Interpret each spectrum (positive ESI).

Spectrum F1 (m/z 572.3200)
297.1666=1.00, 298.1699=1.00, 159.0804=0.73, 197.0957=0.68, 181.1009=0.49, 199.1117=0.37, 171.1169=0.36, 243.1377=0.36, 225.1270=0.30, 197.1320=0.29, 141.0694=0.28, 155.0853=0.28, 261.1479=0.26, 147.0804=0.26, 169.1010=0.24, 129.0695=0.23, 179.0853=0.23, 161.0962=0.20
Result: C32H46NO8+; most likely C32H42O8 as [M+NH4]+. No structure assigned. It comes off at 4.5 min.
Fragment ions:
- 129.0695 C10H9+
- 141.0694 C11H9+
- 147.0804 C10H11O+
- 155.0853 C12H11+
- 159.0804 C11H11O+
- 161.0962 C11H13O+
- 169.1010 C13H13+
- 171.1169 C13H15+
- 179.0853 C14H11+
- 181.1009 C14H13+
- 197.0957 C14H13O+
- 197.1320 C15H17+
- 199.1117 C14H15O+
- 225.1270 C16H17O+
- 243.1377 C16H19O2+
- 261.1479 C16H21O3+
- 298.1699 C23H22+•

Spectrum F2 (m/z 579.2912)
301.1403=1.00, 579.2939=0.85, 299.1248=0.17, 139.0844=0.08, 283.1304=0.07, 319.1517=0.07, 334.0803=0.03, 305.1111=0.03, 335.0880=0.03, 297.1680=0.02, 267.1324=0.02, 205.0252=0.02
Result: Best ion formula, uncertain: C32H44NaO8+. It comes off at 4.6 min.
Fragment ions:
- 283.1304 C16H20NaO3+
- 299.1248 C16H20NaO4+
- 301.1403 C16H22NaO4+
- 319.1517 C16H24NaO5+
- 579.2939 precursor

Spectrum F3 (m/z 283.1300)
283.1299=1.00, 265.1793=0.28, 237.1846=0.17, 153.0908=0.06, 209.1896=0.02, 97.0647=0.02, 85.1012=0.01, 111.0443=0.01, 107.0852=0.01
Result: Ion formula C16H20NaO3+; adduct and structure open. Another ion of the same compound would help confirm this. It comes off at 4.6 min.

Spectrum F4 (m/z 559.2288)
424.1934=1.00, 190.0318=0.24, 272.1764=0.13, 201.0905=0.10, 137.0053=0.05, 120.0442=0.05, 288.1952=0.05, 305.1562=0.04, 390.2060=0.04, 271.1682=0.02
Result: Best ion formula, uncertain: C29H39N2O5S2+. It comes off at 4.6 min.
Fragment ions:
- 120.0442 C7H6NO+
- 137.0053 C7H5OS+
- 190.0318 C10H8NOS+
- 201.0905 C13H13O2+
- 272.1764 C18H24O2+•
- 288.1952 C18H26NO2+
- 305.1562 C18H25O2S+
- 424.1934 C25H30NO3S+

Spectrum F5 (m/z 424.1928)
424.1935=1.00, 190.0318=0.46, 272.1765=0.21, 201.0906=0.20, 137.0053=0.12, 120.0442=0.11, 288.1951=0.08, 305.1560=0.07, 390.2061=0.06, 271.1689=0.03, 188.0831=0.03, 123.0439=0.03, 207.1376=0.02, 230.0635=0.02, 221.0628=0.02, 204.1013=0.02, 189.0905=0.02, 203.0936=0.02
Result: Losses from the precursor: H2S to 390.2061. Ranked ion formulas (unconfirmed): C25H30NO3S+ (score 0.52, explains 100%). If right, neutral C25H29NO3S, [M+H]+. Assuming C25H30NO3S+: assigned ions: 390.2061 C25H28NO3+, 305.1560 C18H25O2S+, 288.1951 C18H26NO2+, 271.1689 C18H23O2+, 230.0635 C13H12NOS+, 207.1376 C13H19O2+, 201.0906 C13H13O2+, 190.0318 C10H8NOS+, 137.0053 C7H5OS+, 123.0439 C7H7O2+, 120.0442 C7H6NO+. It comes off at 4.6 min.

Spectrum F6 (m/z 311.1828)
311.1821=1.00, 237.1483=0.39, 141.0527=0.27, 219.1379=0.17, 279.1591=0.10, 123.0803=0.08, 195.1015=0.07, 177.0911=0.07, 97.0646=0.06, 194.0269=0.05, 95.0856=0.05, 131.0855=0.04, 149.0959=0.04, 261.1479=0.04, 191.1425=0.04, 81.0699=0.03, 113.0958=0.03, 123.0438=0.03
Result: C15H28NaO5+; most likely C15H28O5 as [M+Na]+. No structure assigned. It comes off at 4.6 min.
Fragment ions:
- 81.0699 C6H9+
- 95.0856 C7H11+
- 97.0646 C6H9O+
- 113.0958 C7H13O+
- 123.0438 C7H7O2+
- 123.0803 C8H11O+
- 131.0855 C10H11+
- 141.0527 C5H10NaO3+
- 149.0959 C10H13O+
- 191.1425 C13H19O+
- 219.1379 C14H19O2+
- 237.1483 C14H21O3+
- 311.1821 precursor

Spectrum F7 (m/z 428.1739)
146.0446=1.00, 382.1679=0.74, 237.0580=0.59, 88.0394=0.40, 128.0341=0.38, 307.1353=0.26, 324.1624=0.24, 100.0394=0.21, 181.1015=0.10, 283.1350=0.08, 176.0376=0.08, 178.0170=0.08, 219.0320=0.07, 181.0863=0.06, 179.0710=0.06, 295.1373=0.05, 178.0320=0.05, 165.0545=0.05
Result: Best ion formula, uncertain: C20H30NO7S+. It comes off at 4.7 min.
Fragment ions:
- 88.0394 C3H6NO2+
- 100.0394 C4H6NO2+
- 128.0341 C5H6NO3+
- 146.0446 C5H8NO4+
- 165.0545 C9H9O3+
- 176.0376 C6H10NO3S+
- 178.0170 C5H8NO4S+
- 178.0320 C9H8NOS+
- 179.0710 C10H11O3+
- 181.0863 C10H13O3+
- 181.1015 C14H13+
- 219.0320 C8H11O5S+
- 237.0580 C12H13O3S+
- 283.1350 C15H23O3S+
- 295.1373 C16H23O3S+
- 307.1353 C17H23O3S+
- 324.1624 C17H26NO3S+
- 382.1679 C19H28NO5S+

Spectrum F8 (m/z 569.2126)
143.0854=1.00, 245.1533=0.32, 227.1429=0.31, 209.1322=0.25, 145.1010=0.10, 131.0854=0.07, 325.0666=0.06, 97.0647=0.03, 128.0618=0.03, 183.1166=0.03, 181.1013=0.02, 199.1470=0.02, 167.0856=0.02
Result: By mass alone: 145.1010 C11H13+, 143.0854 C11H11+, 131.0854 C10H11+. Ranked ion formulas (unconfirmed): C29H33N2O10+ (score 0.24, explains 95%). It comes off at 4.7 min.

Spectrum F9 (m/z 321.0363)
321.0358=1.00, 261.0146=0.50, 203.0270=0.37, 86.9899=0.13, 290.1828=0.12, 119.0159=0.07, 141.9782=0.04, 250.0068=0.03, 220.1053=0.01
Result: [M+H]+ of C14H12N2O3S2; a weak lead is COC(=O)C1CSC(c2csc(-c3ccccc3O)n2)=N1 or something close to it. Class: Carboxylic acids and derivatives. It comes off at 4.7 min.
Structure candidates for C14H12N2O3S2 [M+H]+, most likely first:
- COC(=O)C1CSC(c2csc(-c3ccccc3O)n2)=N1: 0.42
- COC(=O)C1CSC(C=Cc2nc3ccc(O)cc3s2)=N1: 0.05
- none of these: 0.53
Fragment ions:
- 86.9899 C3H3OS+
- 119.0159 C4H7O2S+
- 141.9782 C5H4NS2+
- 203.0270 C10H7N2OS+
- 261.0146 C12H9N2OS2+
- 321.0358 precursor

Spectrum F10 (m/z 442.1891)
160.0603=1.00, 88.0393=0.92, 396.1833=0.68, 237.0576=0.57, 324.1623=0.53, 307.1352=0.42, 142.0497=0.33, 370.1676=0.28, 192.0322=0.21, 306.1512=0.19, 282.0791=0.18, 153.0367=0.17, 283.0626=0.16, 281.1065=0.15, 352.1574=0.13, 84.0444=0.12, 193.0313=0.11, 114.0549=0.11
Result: C21H32NO7S+; most likely C21H31NO7S as [M+H]+. No structure assigned. Class: Carboxylic acids and derivatives. It comes off at 4.8 min.
Fragment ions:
- 84.0444 C4H6NO+
- 88.0393 C3H6NO2+
- 114.0549 C5H8NO2+
- 142.0497 C6H8NO3+
- 153.0367 C8H9OS+
- 160.0603 C6H10NO4+
- 192.0322 C6H10NO4S+
- 193.0313 C10H9O2S+
- 237.0576 C12H13O3S+
- 281.1065 C11H21O6S+
- 282.0791 C13H16NO4S+
- 283.0626 C13H15O5S+
- 306.1512 C17H24NO2S+
- 307.1352 C17H23O3S+
- 324.1623 C17H26NO3S+
- 352.1574 C18H26NO4S+
- 370.1676 C18H28NO5S+
- 396.1833 C20H30NO5S+

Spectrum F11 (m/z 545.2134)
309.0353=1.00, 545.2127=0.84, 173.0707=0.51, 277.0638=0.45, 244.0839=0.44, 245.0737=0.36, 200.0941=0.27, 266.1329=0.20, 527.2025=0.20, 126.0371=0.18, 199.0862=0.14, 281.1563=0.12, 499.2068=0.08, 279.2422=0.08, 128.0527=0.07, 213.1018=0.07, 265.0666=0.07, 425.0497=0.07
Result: Losses from the precursor: H2O to 527.2025. Ranked ion formulas (unconfirmed): C28H37N2O5S2+ (score 0.25, explains 97%). It comes off at 4.8 min.

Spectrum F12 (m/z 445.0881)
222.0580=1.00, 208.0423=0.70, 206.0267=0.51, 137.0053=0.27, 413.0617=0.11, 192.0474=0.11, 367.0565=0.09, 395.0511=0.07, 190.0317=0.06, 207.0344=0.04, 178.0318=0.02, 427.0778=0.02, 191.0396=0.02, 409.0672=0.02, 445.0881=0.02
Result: Best ion formula, uncertain: C21H21N2O5S2+. It comes off at 4.8 min.
Fragment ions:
- 137.0053 C7H5OS+
- 190.0317 C10H8NOS+
- 192.0474 C10H10NOS+
- 206.0267 C10H8NO2S+
- 208.0423 C10H10NO2S+
- 222.0580 C11H12NO2S+
- 367.0565 C19H15N2O2S2+
- 395.0511 C20H15N2O3S2+
- 413.0617 C20H17N2O4S2+
- 445.0881 precursor

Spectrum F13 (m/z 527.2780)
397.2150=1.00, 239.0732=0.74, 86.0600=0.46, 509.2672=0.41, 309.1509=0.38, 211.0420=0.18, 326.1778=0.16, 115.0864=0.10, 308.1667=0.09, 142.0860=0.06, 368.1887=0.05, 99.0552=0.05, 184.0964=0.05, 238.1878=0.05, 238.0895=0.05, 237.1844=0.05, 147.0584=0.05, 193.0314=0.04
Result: Best ion formula, uncertain: C26H43N2O7S+. It comes off at 4.8 min.
Fragment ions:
- 86.0600 C4H8NO+
- 99.0552 C4H7N2O+
- 115.0864 C5H11N2O+
- 142.0860 C7H12NO2+
- 147.0584 C5H11N2OS+
- 184.0964 C9H14NO3+
- 211.0420 C10H11O3S+
- 237.1844 C15H25O2+
- 238.0895 C12H16NO2S+
- 239.0732 C12H15O3S+
- 308.1667 C17H26NO2S+
- 309.1509 C17H25O3S+
- 326.1778 C17H28NO3S+
- 368.1887 C19H30NO4S+
- 397.2150 C20H33N2O4S+
- 509.2672 C26H41N2O6S+

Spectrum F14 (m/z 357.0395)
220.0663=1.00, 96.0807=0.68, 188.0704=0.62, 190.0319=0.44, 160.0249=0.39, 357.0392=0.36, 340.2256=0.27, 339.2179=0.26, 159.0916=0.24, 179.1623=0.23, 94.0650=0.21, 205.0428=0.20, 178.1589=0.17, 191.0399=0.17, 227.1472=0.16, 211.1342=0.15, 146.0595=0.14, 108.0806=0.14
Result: By mass alone: 159.0916 C10H11N2+, 108.0806 C7H10N+, 96.0807 C6H10N+, 94.0650 C6H8N+. Commonly read as 159.0916 (tryptophan immonium), though other structures fit. It comes off at 4.8 min.

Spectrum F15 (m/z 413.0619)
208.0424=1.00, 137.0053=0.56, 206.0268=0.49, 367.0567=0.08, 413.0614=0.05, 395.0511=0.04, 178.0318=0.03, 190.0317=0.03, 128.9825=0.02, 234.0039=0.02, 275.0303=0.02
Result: Probably not a sample metabolite as such: iron adduct ion, FeC12H23NO11+. It comes off at 4.9 min.

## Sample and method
Sample origin: Pseudomonas
Mass spectrometer: Q Exactive
Study design: Bioactivity-guided fractionation of a crude Pseudomonas extract. The extract was separated by solid-phase extraction steps and numbered fractions, which were analysed by LC-MS/MS.
Project: Fractions Pseudomonas
